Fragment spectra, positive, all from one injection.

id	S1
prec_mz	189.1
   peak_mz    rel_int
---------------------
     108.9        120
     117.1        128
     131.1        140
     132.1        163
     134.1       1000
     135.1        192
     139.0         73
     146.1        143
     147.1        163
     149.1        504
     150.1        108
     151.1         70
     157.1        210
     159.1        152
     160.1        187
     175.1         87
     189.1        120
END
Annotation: Ion formula probably C12H17N2+. This scan alone may not settle the call. RT 694 s.

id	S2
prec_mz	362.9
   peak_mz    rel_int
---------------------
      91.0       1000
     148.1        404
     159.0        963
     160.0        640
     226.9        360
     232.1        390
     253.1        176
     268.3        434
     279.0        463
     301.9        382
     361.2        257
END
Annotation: Reads as inorganic or metal-containing ion. RT 703 s.

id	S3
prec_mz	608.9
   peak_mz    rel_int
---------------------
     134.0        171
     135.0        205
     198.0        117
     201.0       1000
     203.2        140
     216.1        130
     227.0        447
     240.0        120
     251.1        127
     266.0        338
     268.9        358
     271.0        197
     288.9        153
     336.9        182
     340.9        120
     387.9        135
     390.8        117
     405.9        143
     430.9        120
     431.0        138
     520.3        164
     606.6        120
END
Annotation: Reads as inorganic or metal-containing ion. RT 692 s.

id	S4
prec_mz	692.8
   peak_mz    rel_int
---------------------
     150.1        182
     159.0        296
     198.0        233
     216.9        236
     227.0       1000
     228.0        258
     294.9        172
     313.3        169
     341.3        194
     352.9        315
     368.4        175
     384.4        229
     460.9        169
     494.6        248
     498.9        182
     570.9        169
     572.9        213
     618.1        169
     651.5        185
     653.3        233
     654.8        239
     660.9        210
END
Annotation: Reads as inorganic or metal-containing ion. RT 694 s.

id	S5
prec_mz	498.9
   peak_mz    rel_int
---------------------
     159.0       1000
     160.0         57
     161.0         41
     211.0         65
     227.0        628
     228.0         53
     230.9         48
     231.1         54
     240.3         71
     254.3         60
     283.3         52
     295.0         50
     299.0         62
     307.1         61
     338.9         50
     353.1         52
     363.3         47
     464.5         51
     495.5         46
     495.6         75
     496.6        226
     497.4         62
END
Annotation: Reads as inorganic or metal-containing ion. This scan alone may not settle the call. RT 690 s.

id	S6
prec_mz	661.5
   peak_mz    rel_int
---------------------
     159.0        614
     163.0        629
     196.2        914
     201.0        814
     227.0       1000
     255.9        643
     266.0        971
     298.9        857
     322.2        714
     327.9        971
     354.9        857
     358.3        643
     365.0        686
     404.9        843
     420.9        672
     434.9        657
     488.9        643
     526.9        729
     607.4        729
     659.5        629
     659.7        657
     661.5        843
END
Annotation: Reads as inorganic or metal-containing ion. RT 698 s.

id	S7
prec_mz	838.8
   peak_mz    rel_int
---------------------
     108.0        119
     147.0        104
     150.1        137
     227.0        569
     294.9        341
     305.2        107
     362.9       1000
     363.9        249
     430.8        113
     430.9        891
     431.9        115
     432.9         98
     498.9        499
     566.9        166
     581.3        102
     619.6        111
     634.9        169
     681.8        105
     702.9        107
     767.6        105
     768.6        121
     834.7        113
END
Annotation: Reads as salt cluster ion (C12H12O24Na13+). This scan alone may not settle the call. RT 710 s.

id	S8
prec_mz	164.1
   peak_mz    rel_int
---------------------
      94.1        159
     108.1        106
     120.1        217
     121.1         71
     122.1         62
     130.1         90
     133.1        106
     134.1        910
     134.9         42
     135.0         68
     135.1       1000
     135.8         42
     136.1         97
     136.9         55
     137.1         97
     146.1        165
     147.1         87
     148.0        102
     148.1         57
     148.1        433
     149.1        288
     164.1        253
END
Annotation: Ion formula C11H18N+; adduct and structure open. This scan alone may not settle the call. RT 698 s.

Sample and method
Source: Homo sapiens
Mass spectrometer: maXis
Extract: ethyl acetate then methanol
Clinical group: cystic fibrosis
Method: maXis qTOF, positive mode
Material: sputum
Title: 4y longitudinal
Accession: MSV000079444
